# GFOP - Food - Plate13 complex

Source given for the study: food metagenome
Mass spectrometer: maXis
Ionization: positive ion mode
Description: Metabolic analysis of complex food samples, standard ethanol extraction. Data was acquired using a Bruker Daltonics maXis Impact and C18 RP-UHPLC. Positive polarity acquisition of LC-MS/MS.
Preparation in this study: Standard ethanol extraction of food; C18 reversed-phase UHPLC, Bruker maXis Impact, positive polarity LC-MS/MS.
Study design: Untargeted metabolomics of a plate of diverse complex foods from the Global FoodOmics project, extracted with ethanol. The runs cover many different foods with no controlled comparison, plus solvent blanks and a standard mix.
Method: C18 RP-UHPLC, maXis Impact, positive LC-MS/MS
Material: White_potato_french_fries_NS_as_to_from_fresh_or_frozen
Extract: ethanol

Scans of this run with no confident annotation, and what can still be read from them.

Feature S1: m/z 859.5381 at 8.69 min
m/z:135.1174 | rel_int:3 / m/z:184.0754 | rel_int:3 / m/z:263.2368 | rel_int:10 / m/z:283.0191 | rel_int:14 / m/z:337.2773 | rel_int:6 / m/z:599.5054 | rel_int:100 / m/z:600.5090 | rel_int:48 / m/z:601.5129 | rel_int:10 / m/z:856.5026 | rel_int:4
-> Tentatively the lipid PI 36:4 (C45H79O13P, [M+H]+). Confidence 0.60.
Assigned peaks: 599.5054 C39H67O4+; 263.2368 C18H31O+

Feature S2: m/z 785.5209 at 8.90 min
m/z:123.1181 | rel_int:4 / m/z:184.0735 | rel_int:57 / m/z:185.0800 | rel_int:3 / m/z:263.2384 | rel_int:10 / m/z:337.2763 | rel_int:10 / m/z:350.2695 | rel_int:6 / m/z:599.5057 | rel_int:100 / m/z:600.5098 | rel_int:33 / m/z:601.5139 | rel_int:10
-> Probably PS 36:4, C42H74NO10P, as [M+H]+. The selected precursor is its M+1 isotope peak. Confidence 0.71.

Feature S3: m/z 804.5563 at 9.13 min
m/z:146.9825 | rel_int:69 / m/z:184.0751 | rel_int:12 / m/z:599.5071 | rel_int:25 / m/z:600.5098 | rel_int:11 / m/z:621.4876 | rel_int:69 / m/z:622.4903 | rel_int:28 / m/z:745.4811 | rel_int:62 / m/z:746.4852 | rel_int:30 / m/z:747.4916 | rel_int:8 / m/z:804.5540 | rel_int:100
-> Likely formula C44H80NO8P ([M+Na]+, ion C44H80NNaO8P+). Confidence 0.82.
Assigned peaks: 804.5540 C44H80NNaO8P+ (precursor); 747.4916 C41H73NaO8P+ (loss of C3H7N); 745.4811 C41H71NaO8P+ (loss of C3H9N); 184.0751 C12H10NO+; 146.9825 C2H5NaO4P+

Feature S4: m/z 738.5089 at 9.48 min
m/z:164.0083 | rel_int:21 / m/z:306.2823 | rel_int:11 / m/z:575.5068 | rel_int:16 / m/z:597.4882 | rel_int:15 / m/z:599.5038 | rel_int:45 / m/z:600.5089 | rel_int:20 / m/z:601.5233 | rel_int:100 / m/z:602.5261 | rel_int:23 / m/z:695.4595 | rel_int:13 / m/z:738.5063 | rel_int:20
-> Likely formula C39H74NO8P ([M+Na]+, ion C39H74NNaO8P+). Likely class: Glycerophospholipids. Confidence 0.83.
Assigned peaks: 738.5063 C39H74NNaO8P+ (precursor); 695.4595 C37H69NaO8P+ (loss of C2H5N); 599.5038 C37H68NaO4+; 575.5068 C37H67O4+; 164.0083 C2H8NNaO4P+

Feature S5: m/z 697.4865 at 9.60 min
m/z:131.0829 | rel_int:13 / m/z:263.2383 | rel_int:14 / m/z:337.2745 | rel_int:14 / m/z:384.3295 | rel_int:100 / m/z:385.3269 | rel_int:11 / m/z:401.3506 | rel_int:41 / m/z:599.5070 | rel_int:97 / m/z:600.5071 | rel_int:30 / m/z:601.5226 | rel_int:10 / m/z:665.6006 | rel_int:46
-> Tentative composition C39H70O8P+.

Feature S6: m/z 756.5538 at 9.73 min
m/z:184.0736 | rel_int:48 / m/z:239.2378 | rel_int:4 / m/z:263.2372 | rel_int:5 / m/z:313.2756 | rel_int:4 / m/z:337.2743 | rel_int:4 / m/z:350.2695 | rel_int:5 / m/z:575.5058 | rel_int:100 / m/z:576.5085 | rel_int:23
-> Probably PC 34:3, C42H78NO8P, as [M+H]+. Confidence 0.88.
Assigned peaks: 575.5058 C37H67O4+; 350.2695 C21H36NO3+; 337.2743 C21H37O3+; 313.2756 C19H37O3+; 263.2372 C18H31O+; 184.0736 C5H15NO4P+

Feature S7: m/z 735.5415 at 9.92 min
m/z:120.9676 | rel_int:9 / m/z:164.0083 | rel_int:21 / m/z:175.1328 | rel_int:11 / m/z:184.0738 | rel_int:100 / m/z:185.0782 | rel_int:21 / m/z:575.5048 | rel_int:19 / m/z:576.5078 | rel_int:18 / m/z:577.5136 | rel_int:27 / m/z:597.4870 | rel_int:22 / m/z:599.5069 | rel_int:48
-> No confident match or formula.

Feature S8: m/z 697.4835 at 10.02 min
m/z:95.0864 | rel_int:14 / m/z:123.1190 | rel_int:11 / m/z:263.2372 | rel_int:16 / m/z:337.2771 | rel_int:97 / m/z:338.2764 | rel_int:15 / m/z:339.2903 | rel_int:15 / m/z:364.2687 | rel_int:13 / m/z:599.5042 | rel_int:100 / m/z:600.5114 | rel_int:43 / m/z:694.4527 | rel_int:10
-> Mass differences fit H3PO4 to 599.5042. By mass alone: 95.0864 C7H11+.
